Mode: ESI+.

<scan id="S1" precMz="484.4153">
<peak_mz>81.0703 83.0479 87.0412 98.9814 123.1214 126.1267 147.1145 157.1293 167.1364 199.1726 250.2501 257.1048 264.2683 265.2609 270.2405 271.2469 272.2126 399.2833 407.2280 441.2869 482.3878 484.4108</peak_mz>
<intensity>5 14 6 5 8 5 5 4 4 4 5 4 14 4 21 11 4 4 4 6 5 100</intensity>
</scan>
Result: Candidate ion formulas, none certain: C32H54NO2+ 0.53. Top candidate: [M+H]+ of C32H53NO2. Assuming C32H54NO2+: fragments: 270.2405 C16H32NO2+, 264.2683 C18H34N+, 250.2501 C17H32N+, 126.1267 C8H16N+, 83.0479 C5H7O+, 81.0703 C6H9+. Observed at 8.7 min.

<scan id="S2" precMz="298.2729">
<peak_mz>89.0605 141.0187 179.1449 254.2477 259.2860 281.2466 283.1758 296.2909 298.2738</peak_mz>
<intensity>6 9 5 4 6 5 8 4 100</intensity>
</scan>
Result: Main product ions: 281.2466 C18H33O2+, 254.2477 C16H32NO+. Ion formula probably C18H36NO2+. Observed at 9.1 min.

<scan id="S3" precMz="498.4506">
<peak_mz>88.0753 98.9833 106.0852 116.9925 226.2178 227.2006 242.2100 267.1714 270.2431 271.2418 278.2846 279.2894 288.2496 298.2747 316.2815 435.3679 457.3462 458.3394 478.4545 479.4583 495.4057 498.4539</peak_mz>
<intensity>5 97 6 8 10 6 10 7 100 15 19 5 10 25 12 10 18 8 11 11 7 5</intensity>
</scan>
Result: Ion formula probably C30H60NO4+. Observed at 9.0 min.

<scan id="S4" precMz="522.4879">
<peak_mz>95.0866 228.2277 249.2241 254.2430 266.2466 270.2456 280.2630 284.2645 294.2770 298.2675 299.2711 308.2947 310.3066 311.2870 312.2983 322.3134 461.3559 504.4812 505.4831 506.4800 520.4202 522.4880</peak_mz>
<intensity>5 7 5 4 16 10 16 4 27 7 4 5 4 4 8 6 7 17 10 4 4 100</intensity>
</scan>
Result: Fragments: 294.2770 C19H36NO+, 266.2466 C17H32NO+. Ion formula probably C33H64NO3+. Observed at 8.7 min.

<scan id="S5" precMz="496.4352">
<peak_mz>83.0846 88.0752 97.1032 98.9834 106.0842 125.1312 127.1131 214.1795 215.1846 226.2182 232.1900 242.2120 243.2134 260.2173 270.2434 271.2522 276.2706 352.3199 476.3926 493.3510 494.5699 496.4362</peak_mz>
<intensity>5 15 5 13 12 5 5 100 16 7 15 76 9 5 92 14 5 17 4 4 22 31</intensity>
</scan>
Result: Ion formula probably C30H58NO4+. Observed at 8.7 min.

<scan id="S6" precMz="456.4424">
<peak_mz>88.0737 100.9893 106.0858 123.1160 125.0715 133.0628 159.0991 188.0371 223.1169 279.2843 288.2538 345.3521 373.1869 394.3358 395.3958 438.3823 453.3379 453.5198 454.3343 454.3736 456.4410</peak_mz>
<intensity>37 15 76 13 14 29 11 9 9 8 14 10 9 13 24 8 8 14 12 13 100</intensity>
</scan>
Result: Small ions: 123.1160 C9H15+, 106.0858 C4H12NO2+. Observed at 9.1 min.

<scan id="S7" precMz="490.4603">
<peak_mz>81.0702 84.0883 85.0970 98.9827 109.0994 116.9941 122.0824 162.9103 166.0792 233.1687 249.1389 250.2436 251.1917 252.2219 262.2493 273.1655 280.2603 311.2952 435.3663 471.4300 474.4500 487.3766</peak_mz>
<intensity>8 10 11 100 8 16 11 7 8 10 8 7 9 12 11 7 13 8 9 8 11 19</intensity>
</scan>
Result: Ion formula probably C32H60NO2+. A better scan would help confirm this. Some main peaks are unassigned, so the spectrum may be mixed. Observed at 8.9 min.

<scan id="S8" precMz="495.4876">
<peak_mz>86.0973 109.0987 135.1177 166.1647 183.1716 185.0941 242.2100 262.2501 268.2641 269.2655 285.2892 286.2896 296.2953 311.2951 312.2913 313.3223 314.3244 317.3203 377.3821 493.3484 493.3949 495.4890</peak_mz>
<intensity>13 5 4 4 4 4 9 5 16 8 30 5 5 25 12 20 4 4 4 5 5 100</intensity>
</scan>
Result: Unassigned. Observed at 8.6 min.

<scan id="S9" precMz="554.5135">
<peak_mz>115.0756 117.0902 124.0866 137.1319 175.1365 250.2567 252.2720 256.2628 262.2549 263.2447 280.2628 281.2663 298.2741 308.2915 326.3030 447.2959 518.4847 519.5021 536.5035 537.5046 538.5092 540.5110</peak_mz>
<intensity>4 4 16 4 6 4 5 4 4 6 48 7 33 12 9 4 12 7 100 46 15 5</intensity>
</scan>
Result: C34H68NO4+; most likely C34H67NO4 as [M+H]+. No structure assigned. Class: Sphingolipids. Confidence 0.98. Observed at 8.9 min.

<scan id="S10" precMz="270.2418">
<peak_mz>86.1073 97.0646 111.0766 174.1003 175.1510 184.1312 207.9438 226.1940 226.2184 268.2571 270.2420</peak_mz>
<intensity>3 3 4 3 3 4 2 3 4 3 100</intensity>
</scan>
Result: Fragment formulas: 184.1312 C10H18NO2+, 97.0646 C6H9O+. Ion formula probably C16H32NO2+. Observed at 9.1 min.

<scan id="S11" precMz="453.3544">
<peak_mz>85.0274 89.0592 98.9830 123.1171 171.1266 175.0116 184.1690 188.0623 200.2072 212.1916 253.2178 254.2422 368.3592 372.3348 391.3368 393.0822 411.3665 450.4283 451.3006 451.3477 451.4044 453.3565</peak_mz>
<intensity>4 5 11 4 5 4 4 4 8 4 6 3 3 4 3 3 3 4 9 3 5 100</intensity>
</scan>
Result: Small ions: 89.0592 C4H9O2+, 85.0274 C4H5O2+. Observed at 8.7 min.

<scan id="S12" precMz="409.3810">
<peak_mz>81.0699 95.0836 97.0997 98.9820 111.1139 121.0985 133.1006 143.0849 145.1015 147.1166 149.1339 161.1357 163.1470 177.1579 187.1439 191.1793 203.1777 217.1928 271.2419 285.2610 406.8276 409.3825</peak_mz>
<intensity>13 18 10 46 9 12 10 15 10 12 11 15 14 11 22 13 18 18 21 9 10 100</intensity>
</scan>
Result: Composition C30H49+; not identified further. A better scan would help confirm this. Observed at 9.2 min.

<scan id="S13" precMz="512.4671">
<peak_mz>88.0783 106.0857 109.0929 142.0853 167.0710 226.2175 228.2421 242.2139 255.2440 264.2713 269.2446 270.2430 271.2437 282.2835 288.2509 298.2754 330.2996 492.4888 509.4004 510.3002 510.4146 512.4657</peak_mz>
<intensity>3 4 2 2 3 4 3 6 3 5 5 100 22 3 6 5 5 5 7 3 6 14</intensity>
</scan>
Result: Assigned ions: 330.2996 C19H40NO3+, 288.2509 C16H34NO3+, 269.2446 C17H33O2+. Ion formula probably C31H62NO4+. Observed at 9.3 min.

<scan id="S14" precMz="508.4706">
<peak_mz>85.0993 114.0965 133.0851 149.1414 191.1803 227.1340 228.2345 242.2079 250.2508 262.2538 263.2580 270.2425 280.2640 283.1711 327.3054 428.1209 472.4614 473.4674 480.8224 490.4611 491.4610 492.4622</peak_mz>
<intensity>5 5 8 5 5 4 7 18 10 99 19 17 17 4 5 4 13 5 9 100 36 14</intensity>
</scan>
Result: Fragment formulas: 490.4611 C32H60NO2+, 270.2425 C16H32NO2+. C32H62NO3+; most likely C32H61NO3 as [M+H]+. No structure assigned. Observed at 8.9 min.

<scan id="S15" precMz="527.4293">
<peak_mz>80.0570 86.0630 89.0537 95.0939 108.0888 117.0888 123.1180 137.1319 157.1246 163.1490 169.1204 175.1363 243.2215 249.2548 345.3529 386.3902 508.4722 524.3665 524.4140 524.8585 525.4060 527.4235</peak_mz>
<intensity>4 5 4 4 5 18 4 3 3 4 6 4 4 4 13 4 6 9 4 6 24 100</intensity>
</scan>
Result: Small ions: 137.1319 C10H17+. Observed at 8.8 min.

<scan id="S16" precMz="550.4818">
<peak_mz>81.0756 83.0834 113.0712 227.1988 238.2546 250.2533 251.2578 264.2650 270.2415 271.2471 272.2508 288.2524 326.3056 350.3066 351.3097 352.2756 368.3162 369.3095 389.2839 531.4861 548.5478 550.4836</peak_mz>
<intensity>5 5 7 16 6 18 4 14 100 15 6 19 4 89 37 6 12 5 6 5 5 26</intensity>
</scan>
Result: Ion formula probably C34H64NO4+. Confidence 0.61. Observed at 9.3 min.

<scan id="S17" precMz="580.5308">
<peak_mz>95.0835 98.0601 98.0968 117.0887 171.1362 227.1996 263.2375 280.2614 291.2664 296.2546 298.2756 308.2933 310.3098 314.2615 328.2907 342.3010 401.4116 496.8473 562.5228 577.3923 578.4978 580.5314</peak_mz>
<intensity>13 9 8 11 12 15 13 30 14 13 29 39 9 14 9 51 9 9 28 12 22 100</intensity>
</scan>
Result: Small ions: 98.0968 C6H12N+, 98.0601 C5H8NO+. Observed at 9.1 min.

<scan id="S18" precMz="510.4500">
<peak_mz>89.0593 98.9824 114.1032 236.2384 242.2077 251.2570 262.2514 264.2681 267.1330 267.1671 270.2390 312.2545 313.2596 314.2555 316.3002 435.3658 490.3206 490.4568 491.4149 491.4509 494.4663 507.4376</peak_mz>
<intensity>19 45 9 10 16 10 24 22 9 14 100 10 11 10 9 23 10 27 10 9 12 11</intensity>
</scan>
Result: Small ions: 89.0593 C4H9O2+. Observed at 9.0 min.

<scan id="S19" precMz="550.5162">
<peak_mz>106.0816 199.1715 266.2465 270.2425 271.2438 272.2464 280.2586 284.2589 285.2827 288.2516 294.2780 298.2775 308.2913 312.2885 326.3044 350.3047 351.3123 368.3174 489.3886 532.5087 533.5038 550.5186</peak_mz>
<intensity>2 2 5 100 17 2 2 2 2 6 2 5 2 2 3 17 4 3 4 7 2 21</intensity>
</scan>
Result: Probably Cer 35:2;O2, C35H67NO3, as [M+H]+. A better scan would help confirm this. Confidence 0.84. Observed at 9.2 min.

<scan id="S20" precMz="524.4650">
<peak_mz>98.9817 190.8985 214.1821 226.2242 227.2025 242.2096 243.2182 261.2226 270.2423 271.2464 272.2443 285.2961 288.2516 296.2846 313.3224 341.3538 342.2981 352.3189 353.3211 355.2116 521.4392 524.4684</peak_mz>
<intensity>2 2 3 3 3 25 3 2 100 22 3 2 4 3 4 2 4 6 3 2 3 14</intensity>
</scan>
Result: Candidate ion formulas, none certain: C32H62NO4+ 0.51. Observed at 9.1 min.

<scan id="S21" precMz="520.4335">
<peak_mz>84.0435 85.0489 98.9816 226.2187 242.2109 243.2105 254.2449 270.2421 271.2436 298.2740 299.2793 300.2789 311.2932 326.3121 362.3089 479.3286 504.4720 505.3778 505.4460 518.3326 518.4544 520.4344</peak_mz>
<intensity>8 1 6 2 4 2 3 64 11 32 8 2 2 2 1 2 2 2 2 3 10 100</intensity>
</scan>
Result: Candidate ion formulas, none certain: C32H58NO4+ 0.61. Assuming C32H58NO4+: main product ions: 298.2740 C18H36NO2+, 270.2421 C16H32NO2+, 242.2109 C14H28NO2+. Observed at 9.1 min.

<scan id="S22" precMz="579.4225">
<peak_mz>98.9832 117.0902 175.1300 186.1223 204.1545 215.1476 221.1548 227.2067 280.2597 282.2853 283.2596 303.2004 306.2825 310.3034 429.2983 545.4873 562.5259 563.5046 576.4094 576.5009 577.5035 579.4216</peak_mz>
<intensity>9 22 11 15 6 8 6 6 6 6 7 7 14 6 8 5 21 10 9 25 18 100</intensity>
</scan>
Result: Unassigned. Observed at 9.0 min.

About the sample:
Species: Homo sapiens
MS platform: maXis impact HD
Sample: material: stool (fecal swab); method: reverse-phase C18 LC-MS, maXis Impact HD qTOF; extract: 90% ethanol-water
Study: American Gut Phase 1 - Metabolomics
Tags: human, stool, fecal, metabolome
Repository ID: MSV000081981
